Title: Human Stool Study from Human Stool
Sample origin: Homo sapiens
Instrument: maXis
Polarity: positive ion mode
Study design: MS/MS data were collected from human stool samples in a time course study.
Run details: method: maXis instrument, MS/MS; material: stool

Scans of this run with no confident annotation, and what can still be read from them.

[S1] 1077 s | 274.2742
dominant (over 50%): 274.2740 [C16H36NO2+ precursor]
intermediate (10 to 50%): 256.2630 [C16H34NO+ (H2O lost)]
minor (up to 10%): 88.0773 [C4H10NO+] 95.0972 98.9917 102.0902 [C5H12NO+] 102.9543 106.0880 [C4H12NO2+] 107.0810 109.1042 111.0813 [C7H11O+] 144.9579 152.9286 152.9729 162.9319 163.0791 164.9067 165.9088 165.9703 167.0167 167.9428 168.9283 170.9182 175.1093 183.0731 188.9695 201.1639 210.0360 212.2335 217.0975 225.1548 227.9492 230.2462 [C14H32NO+ (C2H4O lost)] 231.2517 235.2758 257.2701
What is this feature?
Tentative composition C16H36NO2+.
Possible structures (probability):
- 0.19 Lauryldiethanolamine, CCCCCCCCCCCCN(CCO)CCO as [M+H]+
- 0.12 Palmitic acid, CCCCCCCCCCCCCCCC(=O)O as [M+NH4]+
- 0.69 not listed

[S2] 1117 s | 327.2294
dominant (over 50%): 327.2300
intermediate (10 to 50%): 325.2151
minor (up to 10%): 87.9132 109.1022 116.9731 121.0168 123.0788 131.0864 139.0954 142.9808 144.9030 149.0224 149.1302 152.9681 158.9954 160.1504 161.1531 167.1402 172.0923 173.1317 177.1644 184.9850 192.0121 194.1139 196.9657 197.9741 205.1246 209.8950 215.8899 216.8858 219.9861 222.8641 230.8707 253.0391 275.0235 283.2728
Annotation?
Tentative composition C20H32NaO2+. This ion alone may not settle the call.

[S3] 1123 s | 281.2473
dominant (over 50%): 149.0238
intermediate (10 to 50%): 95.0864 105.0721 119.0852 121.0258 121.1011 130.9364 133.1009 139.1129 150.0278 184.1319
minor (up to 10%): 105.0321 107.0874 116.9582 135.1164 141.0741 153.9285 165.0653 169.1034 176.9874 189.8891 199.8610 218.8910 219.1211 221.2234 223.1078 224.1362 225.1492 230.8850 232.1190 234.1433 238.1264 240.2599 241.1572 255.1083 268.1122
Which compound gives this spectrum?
Tentative composition C18H33O2+. Some main peaks are unassigned, so the spectrum may be mixed.

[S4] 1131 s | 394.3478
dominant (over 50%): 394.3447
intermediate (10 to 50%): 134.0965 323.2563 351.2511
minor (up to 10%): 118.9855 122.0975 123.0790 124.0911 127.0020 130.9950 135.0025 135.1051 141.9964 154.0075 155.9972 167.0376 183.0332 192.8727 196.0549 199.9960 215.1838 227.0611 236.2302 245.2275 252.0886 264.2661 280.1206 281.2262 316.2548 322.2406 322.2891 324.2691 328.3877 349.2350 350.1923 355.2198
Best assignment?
Tentative composition C28H44N+. This scan alone may not settle the call.
